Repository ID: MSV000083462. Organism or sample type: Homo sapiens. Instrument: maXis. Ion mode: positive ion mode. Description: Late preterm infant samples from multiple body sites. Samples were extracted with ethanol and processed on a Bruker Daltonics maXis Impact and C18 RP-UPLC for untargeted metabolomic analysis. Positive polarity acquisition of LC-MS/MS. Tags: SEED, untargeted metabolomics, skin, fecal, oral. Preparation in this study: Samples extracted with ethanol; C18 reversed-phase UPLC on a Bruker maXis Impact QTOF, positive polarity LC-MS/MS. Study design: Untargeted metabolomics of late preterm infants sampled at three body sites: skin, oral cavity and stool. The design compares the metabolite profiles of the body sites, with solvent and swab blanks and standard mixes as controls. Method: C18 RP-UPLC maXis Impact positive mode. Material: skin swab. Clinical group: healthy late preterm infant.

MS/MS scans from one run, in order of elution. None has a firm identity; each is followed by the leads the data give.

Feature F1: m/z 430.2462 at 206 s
216.124;999 = C10H18NO4+
159.066;361 = C7H11O4+ from *CCOC(=O)CCC(=O)OC
123.117;193 = C9H15+
115.040;130 = C5H7O3+ from *C(=O)CCC(=O)OC
430.245;113 = precursor
217.126;94
242.137;67 = C12H20NO4+
102.093;59 = C5H12NO+
301.137;58
84.081;43 = C5H10N+ tetrahydropyridinium (piperidine type)
99.045;39
176.089;37
215.025;31
Interpretation: Likely COC(=O)CCC(=O)OCCN1C(C)(C)CC(OC(=O)CCC(=O)OC)CC1(C)C (C21H35NO8, [M+H]+). Class: Carboxylic acids and derivatives.
Possible structures for C21H35NO8 [M+H]+ (probability): COC(=O)CCC(=O)OCCN1C(C)(C)CC(OC(=O)CCC(=O)OC)CC1(C)C (0.78) | other (0.22)

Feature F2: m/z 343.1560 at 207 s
105.035;999 = C7H5O+
163.076;812 = C10H11O2+
137.061;129 = C8H9O2+
164.078;90
106.036;82
109.068;51
215.024;45
281.086;42
122.036;41
81.074;39
341.189;34
Interpretation: Tentatively Di(propylene glycol) dibenzoate, CC(COCC(C)OC(=O)c1ccccc1)OC(=O)c1ccccc1 (C20H22O5, [M+H]+). Class: Benzene and substituted derivatives.
Possible structures for C20H22O5 [M+H]+ (probability): Di(propylene glycol) dibenzoate, CC(COCC(C)OC(=O)c1ccccc1)OC(=O)c1ccccc1 (0.59) | 2-(2-benzoyloxypropoxy)propyl benzoate, CC(COC(=O)c1ccccc1)OCC(C)OC(=O)c1ccccc1 (0.11) | 3-(3-benzoyloxypropoxy)propyl benzoate, O=C(OCCCOCCCOC(=O)c1ccccc1)c1ccccc1 (0.10) | 2-(1-benzoyloxypropan-2-yloxy)propyl benzoate, CC(COC(=O)c1ccccc1)OC(C)COC(=O)c1ccccc1 (0.09) | other (0.11)

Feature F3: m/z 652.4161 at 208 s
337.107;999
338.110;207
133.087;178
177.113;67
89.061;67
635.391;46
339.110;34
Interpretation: Best ion formula, uncertain: C28H62NO15+.

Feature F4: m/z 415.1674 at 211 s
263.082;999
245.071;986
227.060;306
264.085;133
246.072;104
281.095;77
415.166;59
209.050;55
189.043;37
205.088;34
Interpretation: Tentative formulas, best first: C22H27N2O4S+ (98% of fragment height). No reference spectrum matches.

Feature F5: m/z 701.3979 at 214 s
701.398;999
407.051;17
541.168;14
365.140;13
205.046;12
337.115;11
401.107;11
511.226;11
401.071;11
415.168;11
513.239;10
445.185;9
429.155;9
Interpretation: Best ion formula, uncertain: C30H62NaO16+. Another ion of the same compound would help confirm this.

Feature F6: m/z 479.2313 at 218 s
107.049;999 = C7H7O+
187.112;366 = C13H15O+
133.065;332 = C9H9O+
281.154;169 = C19H21O2+
147.082;124 = C10H11O+
149.060;101 = C9H9O2+
173.061;97 = C11H9O2+
108.053;89
267.156;80 = C15H23O4+
233.081;66 = C13H13O4+
161.096;65 = C11H13O+
157.064;49 = C11H9O+
145.067;49 = C10H9O+
282.160;41
477.267;37
299.167;37
269.102;35
121.063;35
131.050;33
188.115;33
265.143;32
305.157;31
Interpretation: C25H35O9+; most likely C25H34O9 as [M+H]+. No structure assigned.
Possible structures for C25H34O9 [M+H]+ (probability): OCC1OC(OC(CCc2ccc(O)cc2)CC(O)CCc2ccc(O)cc2)C(O)C(O)C1O (0.23) | other (0.77)

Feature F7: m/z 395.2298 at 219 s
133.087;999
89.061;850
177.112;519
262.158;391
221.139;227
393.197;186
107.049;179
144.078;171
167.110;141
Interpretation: Small ions: 89.061 C4H9O2+. Commonly read as 89.061 (polyethylene glycol unit), though other structures fit. Tentative formulas, best first: C18H35O9+ (85% of fragment height); C19H31N4O5+ (85% of fragment height). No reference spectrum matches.

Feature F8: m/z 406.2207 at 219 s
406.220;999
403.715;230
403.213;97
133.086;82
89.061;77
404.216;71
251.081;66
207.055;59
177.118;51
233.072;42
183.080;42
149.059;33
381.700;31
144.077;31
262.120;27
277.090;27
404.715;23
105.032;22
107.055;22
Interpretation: Best ion formula, uncertain: C22H32NO6+. The call may need more than this one scan.

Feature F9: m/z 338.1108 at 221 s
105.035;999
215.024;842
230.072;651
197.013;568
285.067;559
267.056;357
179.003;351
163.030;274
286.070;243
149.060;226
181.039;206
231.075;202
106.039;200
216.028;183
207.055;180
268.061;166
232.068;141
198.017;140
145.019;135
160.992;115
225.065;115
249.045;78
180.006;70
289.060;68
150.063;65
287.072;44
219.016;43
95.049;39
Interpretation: Best ion formula, uncertain: C18H18NaO5+. The selected precursor is its M+1 isotope peak.

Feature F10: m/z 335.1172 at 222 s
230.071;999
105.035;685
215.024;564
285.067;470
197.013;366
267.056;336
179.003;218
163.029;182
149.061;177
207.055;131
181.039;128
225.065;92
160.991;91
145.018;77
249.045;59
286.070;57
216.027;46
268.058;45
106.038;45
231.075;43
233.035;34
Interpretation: Neutral losses: C5H8 to 267.056. Tentative formulas, best first: C15H19N4O3S+ (95% of fragment height). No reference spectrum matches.

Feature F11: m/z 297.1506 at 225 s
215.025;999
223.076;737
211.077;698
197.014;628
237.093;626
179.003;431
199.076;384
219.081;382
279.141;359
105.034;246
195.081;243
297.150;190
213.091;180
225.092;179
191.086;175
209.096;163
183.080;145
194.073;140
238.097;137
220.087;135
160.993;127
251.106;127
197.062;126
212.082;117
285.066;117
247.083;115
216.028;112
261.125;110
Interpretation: Reads as metal adduct ion.

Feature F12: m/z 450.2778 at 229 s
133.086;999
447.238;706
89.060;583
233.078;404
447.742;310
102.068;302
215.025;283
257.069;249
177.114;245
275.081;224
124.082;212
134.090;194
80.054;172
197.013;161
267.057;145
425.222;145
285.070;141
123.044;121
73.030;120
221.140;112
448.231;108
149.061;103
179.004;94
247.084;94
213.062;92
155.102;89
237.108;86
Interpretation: Small ions: 89.060 C4H9O2+, 73.030 C3H5O2+. Commonly read as 89.060 (polyethylene glycol unit), though other structures fit. Formula: undetermined. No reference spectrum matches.

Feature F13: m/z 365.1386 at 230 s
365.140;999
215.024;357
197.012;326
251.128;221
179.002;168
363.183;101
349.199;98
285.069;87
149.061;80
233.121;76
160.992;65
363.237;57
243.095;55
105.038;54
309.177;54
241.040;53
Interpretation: Best ion formula, uncertain: C20H22NaO5+. This scan alone may not settle the call.

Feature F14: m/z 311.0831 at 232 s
156.078;999 = C6H10N3O2+ from *Nc1cc(OC)nc(OC)n1
156.012;387 = C6H6NO2S+ from *S(=O)(=O)c1ccc(N)cc1
108.045;346 = C6H6NO+
311.083;200 = precursor
92.051;184 = C6H6N+ from *c1ccc(N)cc1
245.105;126 = C12H13N4O2+ (loss of H2O2S)
154.062;98 = C6H8N3O2+ from *Nc1cc(OC)nc(OC)n1
149.060;82 = C9H9O2+
155.069;77 = C8H11O3+
218.024;76 = C6H8N3O4S+ from *S(=O)(=O)Nc1cc(OC)nc(OC)n1
157.081;71
173.060;67
141.055;43 = C7H9O3+
230.080;40
127.051;38
125.059;35
110.061;30
Interpretation: Likely Sulfadimethoxine, COc1cc(NS(=O)(=O)c2ccc(N)cc2)nc(OC)n1 (C12H14N4O4S, [M+H]+). Class: Benzene and substituted derivatives.
Possible structures for C12H14N4O4S [M+H]+ (probability): Sulfadimethoxine, COc1cc(NS(=O)(=O)c2ccc(N)cc2)nc(OC)n1 (0.79) | sulphamoprine, COc1cc(OC)nc(NS(=O)(=O)c2ccc(N)cc2)n1 (0.09) | Sulfadoxine, COc1ncnc(NS(=O)(=O)c2ccc(N)cc2)c1OC (0.05) | other (0.07)

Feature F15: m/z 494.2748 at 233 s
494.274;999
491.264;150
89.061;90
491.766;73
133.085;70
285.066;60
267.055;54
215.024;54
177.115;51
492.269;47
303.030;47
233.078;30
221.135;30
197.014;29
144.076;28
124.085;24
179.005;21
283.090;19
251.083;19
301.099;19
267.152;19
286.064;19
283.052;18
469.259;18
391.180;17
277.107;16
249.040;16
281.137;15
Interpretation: Best ion formula, uncertain: C24H41NNaO8+. Another ion of the same compound would help confirm this.

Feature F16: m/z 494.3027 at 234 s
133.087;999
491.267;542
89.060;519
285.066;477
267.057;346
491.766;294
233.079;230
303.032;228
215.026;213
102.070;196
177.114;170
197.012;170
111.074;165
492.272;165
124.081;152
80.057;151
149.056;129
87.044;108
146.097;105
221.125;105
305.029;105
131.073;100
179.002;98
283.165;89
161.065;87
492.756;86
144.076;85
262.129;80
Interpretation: Small ions: 89.060 C4H9O2+, 87.044 C4H7O2+. Commonly read as 89.060 (polyethylene glycol unit), though other structures fit. Formula: undetermined. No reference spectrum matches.

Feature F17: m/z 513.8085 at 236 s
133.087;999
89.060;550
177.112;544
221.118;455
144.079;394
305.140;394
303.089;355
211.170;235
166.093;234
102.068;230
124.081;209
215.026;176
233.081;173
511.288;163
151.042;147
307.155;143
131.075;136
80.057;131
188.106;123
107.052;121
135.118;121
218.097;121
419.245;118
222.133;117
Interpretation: Small ions: 135.118 C10H15+, 89.060 C4H9O2+. Commonly read as 89.060 (polyethylene glycol unit), though other structures fit. Formula: undetermined. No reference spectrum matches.

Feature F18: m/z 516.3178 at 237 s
133.087;999 = C6H13O3+
89.061;665 = C4H9O2+
177.113;546 = C8H17O4+
513.276;480
124.082;380
102.068;261
233.079;247 = C13H13O4+
514.277;228
305.140;219
513.782;201
73.031;168
80.056;159
135.121;143
215.024;140
58.047;128
277.137;124
166.090;123
134.092;108
193.162;95
144.077;94
221.144;94
207.142;92
261.105;92
211.172;89 = C13H23O2+
277.099;86
111.071;78
188.102;78
267.055;77
Interpretation: Best ion formula, uncertain: C26H46NO9+. This scan alone may not settle the call.

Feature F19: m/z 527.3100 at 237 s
133.087;999 = C6H13O3+
89.061;575 = C4H9O2+
177.113;292 = C8H17O4+
144.077;230
166.091;142
102.069;105
215.028;100
124.084;99
134.090;98
285.068;91
524.286;79
319.153;69
321.166;68
525.274;68
221.138;62 = C10H21O5+
178.119;59
507.283;55
146.091;50
247.090;49
525.231;49
87.046;49 = C4H7O2+
147.116;49 = C11H15+
181.055;46
523.792;46
479.250;45 = C22H39O11+ (loss of C2H8O)
435.229;44
Interpretation: Best ion formula, uncertain: C24H47O12+.
